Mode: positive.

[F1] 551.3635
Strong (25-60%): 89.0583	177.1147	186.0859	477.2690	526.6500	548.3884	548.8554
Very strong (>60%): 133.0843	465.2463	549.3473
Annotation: No confident match or formula. RT = 6.3 min

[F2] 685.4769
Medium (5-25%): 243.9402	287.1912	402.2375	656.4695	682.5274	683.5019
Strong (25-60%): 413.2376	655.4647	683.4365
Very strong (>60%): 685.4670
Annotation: Mass differences fit CH2O to 655.4647. RT = 9.2 min

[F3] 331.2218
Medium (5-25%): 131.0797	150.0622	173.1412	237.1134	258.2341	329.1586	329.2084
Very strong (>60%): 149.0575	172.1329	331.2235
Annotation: Ion formula probably C16H31N2O5+. The call may need more than this one scan. RT = 2.2 min

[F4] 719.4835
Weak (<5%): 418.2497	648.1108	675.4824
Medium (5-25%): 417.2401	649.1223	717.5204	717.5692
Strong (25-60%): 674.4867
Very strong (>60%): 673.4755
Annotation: Mass differences fit CH2O2 to 673.4755. Candidate ion formulas, none certain: C40H67N2O9+ (score 0.51, explains 49%). The first would be C40H66N2O9 as [M+H]+. If C40H67N2O9+: fragments: 673.4755 C39H65N2O7+, 417.2401 C23H33N2O5+. RT = 9.8 min

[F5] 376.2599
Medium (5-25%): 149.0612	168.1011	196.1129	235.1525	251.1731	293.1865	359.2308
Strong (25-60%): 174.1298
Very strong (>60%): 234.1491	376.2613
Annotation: Ion C21H34N3O3+, likely [M+H]+ of C21H33N3O3; structure open. (p = 0.87). RT = 3.2 min.
Assigned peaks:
- 376.2613 precursor
- 359.2308 C21H31N2O3+ (loss of NH3)
- 293.1865 C16H25N2O3+ (loss of C5H9N)
- 234.1491 C14H20NO2+
- 196.1129 C14H14N+
- 168.1011 C9H14NO2+

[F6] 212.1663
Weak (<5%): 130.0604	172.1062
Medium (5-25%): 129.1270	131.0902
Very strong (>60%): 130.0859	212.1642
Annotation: Ion C12H22NO2+, likely [M+H]+ of C12H21NO2; structure open. (p = 0.82). RT = 11.0 min.
Assigned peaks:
- 212.1642 precursor
- 130.0859 C6H12NO2+ (loss of C6H10)
- 129.1270 C8H17O+ (loss of C4H5NO)

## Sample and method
Organism or sample type: Homo sapiens
MS platform: maXis
Material: feces
Data set: Danone fermentation study
Accession: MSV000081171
